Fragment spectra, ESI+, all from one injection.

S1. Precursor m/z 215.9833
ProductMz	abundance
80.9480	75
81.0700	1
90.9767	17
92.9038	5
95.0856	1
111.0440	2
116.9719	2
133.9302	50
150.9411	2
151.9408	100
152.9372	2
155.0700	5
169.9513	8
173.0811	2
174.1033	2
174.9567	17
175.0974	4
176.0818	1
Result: Reads as inorganic or metal-containing ion. RT 2.9 min.

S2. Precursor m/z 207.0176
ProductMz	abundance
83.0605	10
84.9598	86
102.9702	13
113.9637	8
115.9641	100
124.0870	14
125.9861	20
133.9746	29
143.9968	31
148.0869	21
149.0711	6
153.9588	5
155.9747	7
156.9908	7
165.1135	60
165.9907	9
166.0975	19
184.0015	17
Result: Reads as inorganic or metal-containing ion. This scan alone may not settle the call. RT 3.0 min.

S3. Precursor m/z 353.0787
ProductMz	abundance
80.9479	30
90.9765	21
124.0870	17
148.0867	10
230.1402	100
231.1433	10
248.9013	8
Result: Ion formula C18H18KO5+; adduct and structure open. Another ion of the same compound would help confirm this. Some main peaks are unassigned, so the spectrum may be mixed. RT 3.0 min.

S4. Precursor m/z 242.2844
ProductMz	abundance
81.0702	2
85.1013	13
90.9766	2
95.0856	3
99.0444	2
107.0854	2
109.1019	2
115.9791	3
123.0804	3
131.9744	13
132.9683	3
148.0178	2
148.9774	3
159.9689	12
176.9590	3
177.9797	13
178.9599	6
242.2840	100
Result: Ion formula probably C16H36N+. RT 3.1 min.

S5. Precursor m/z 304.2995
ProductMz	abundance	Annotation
80.9479	4
89.0235	4
90.9767	8
91.0543	40	C7H7+
92.0574	4
107.9666	4
113.0597	5
145.0854	1
151.9396	1
184.8892	1
208.9232	1
212.2372	27	C14H30N+ (loss of C7H8)
213.2411	4
231.9718	1
258.3161	1
258.8870	5
304.2992	100	precursor
Result: Benzododecinium, CCCCCCCCCCCC[N+](C)(C)Cc1ccccc1 or a close isomer (C21H38N, [M]+). Likely class: Benzene and substituted derivatives. This scan alone may not settle the call. RT 2.9 min.
Chance of each structure for C21H38N [M]+: Benzododecinium, CCCCCCCCCCCC[N+](C)(C)Cc1ccccc1 90%; none of these 10%

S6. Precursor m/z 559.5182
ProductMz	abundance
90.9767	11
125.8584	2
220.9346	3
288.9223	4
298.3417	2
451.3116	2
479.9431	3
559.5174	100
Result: Ion formula C34H68N2NaO2+; adduct and structure open. Another ion of the same compound would help confirm this. RT 3.0 min.

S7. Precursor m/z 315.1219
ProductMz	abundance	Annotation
105.0336	19	C7H5O+ benzoyl
106.0370	1
149.0598	100	C9H9O2+ (piece *CCOC(=O)c1ccccc1)
150.0632	10
Result: Likely Diethylene glycol dibenzoate, O=C(OCCOCCOC(=O)c1ccccc1)c1ccccc1 (C18H18O5, [M+H]+). RT 2.9 min.
Chance of each structure for C18H18O5 [M+H]+: Diethylene glycol dibenzoate, O=C(OCCOCCOC(=O)c1ccccc1)c1ccccc1 84%; none of these 16%

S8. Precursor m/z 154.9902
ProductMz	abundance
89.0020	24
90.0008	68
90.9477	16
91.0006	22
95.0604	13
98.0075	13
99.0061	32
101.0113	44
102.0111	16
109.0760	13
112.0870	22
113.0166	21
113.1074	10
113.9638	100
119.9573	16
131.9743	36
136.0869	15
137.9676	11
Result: Probably not a sample metabolite as such: iron adduct ion, FeC4H7N2O+. This scan alone may not settle the call. RT 2.9 min.

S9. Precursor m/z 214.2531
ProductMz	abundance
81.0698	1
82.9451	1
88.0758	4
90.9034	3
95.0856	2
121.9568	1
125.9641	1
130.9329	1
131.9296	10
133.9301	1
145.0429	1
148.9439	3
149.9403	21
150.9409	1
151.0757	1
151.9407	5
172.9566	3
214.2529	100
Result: Ion formula probably C14H32N+. RT 2.9 min.

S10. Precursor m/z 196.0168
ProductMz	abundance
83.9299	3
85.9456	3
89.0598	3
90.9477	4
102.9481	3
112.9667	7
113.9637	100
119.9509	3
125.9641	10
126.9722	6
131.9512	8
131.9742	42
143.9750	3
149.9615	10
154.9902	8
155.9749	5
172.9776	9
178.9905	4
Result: Reads as inorganic or metal-containing ion. RT 3.0 min.

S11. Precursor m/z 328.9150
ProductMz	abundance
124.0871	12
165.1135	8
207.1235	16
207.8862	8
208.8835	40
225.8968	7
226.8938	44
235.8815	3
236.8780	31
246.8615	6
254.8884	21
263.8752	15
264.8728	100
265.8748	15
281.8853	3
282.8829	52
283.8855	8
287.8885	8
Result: Reads as inorganic or metal-containing ion. RT 3.0 min.

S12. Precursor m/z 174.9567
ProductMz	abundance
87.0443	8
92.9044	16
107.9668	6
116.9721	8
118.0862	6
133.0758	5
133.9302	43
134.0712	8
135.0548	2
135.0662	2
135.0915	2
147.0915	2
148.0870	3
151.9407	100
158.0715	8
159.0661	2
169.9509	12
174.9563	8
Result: Reads as inorganic or metal-containing ion. RT 2.9 min.

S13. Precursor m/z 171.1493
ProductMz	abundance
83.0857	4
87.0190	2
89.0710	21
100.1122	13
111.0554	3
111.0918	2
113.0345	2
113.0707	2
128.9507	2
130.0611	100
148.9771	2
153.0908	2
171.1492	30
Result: C9H19N2O+; most likely C9H18N2O as [M+H]+. No structure assigned. Some main peaks are unassigned, so the spectrum may be mixed. RT 2.9 min.

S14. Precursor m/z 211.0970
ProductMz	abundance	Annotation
87.0442	2
88.9528	4
95.0492	3
95.0854	1
99.0440	3
105.0336	54	C7H5O+ benzoyl
106.0370	3
119.9575	6
128.9509	3
135.1164	2
146.9614	2
147.9454	5
149.0599	100	C9H9O2+ (piece *CCOC(=O)c1ccccc1)
150.0648	16
151.0700	4
152.0067	11
168.0770	31	C9H12O3+•
169.0808	2
Result: Likely 2-(2-Hydroxyethoxy)ethyl benzoate, O=C(OCCOCCO)c1ccccc1 (C11H14O4, [M+H]+). Likely class: Benzene and substituted derivatives. RT 3.0 min.
Chance of each structure for C11H14O4 [M+H]+: 2-(2-Hydroxyethoxy)ethyl benzoate, O=C(OCCOCCO)c1ccccc1 72%; none of these 28%

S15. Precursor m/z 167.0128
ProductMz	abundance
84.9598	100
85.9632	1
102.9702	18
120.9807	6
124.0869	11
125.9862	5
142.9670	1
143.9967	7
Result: Reads as inorganic or metal-containing ion. RT 3.1 min.

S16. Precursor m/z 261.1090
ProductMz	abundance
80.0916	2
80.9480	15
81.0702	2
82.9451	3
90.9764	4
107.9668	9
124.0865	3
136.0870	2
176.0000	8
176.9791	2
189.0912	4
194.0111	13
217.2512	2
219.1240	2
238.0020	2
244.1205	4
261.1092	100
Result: Ion formula C13H18NaO4+; adduct and structure open. Another ion of the same compound would help confirm this. RT 2.9 min.

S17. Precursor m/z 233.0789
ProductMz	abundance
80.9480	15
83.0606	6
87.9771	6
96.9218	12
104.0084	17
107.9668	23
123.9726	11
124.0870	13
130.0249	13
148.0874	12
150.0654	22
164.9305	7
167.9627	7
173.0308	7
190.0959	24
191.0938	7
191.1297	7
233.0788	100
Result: Ion formula probably C11H14NaO4+. This scan alone may not settle the call. RT 2.9 min.

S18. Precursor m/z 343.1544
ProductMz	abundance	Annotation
80.9480	10
82.9451	1
89.0598	4
90.9767	4
95.0492	2
105.0336	71	C7H5O+
106.0372	6
107.9667	2
133.0858	3
163.0755	100	C10H11O2+
164.0789	12
297.8918	1
Result: [M+H]+ of C20H22O5; best candidate, uncertain: Di(propylene glycol) dibenzoate, CC(COCC(C)OC(=O)c1ccccc1)OC(=O)c1ccccc1. Likely class: Benzene and substituted derivatives. RT 2.9 min.
Chance of each structure for C20H22O5 [M+H]+: Di(propylene glycol) dibenzoate, CC(COCC(C)OC(=O)c1ccccc1)OC(=O)c1ccccc1 60%; 2-(2-benzoyloxypropoxy)propyl benzoate, CC(COC(=O)c1ccccc1)OCC(C)OC(=O)c1ccccc1 11%; 3-(3-benzoyloxypropoxy)propyl benzoate, O=C(OCCCOCCCOC(=O)c1ccccc1)c1ccccc1 10%; 2-(1-benzoyloxypropan-2-yloxy)propyl benzoate, CC(COC(=O)c1ccccc1)OC(C)COC(=O)c1ccccc1 9%; none of these 10%

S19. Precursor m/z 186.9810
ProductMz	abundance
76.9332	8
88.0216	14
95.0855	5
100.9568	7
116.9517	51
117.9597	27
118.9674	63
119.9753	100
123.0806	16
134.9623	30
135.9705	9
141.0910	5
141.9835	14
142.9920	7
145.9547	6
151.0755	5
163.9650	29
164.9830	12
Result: Reads as inorganic or metal-containing ion. RT 3.0 min.

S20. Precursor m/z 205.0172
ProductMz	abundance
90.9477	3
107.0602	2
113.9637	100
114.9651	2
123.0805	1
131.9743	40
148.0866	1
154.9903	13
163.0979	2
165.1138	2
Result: Reads as inorganic or metal-containing ion. RT 3.1 min.

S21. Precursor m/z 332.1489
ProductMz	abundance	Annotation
91.0544	2
105.0335	10	C7H5O+
149.0598	100	C9H9O2+
150.0632	11
204.8732	1
206.8685	1
226.8782	2
228.8763	4
240.2689	1
244.8887	3
246.8845	2
266.8732	6
267.8732	1
268.8704	7
284.8838	4
285.8837	1
286.8823	5
Result: Ion formula probably C18H22NO5+. Another ion of the same compound would help confirm this. RT 3.0 min.

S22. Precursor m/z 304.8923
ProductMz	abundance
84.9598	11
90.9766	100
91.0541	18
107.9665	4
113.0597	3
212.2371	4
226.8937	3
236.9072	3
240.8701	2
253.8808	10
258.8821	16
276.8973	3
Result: Reads as inorganic or metal-containing ion. RT 3.1 min.

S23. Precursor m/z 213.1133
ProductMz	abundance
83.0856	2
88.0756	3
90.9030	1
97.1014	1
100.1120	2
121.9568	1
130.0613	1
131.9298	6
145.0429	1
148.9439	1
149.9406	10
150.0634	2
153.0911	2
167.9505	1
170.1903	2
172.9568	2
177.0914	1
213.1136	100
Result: Reads as inorganic or metal-containing ion. This scan alone may not settle the call. RT 2.9 min.

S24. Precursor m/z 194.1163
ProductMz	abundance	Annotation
89.0599	18
95.0488	5	C6H7O+ (loss of C5H9NO)
111.9679	4
112.9665	8
124.0866	5
125.9640	5
135.0440	50	C8H7O2+ (loss of C3H9N)
135.0659	5
135.0911	9
135.1165	4	C10H15+ (loss of CHNO2)
136.0869	16
149.0592	5	C9H9O2+ (loss of C2H7N)
151.0972	6
152.0817	10
152.1181	7
167.0699	7
176.0821	7	C11H12O2+•
194.1167	100	precursor
Result: Ion formula C11H16NO2+; adduct and structure open. This scan alone may not settle the call. RT 2.9 min.
Chance of each structure for C11H16NO2 [M]+: (4-carboxyphenyl)methyl-trimethylazanium, C[N+](C)(C)Cc1ccc(C(=O)O)cc1 12%; none of these 88%

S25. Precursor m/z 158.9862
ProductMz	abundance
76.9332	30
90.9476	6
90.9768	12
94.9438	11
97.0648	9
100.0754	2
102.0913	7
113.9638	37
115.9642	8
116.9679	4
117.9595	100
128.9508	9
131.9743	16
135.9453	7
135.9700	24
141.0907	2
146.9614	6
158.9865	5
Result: Reads as inorganic or metal-containing ion. RT 3.0 min.

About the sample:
Mass spectrometer: Q Exactive
Method: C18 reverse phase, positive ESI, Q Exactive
Run type: blank
Keywords: SEED, untargeted metabolomics, fecal
MassIVE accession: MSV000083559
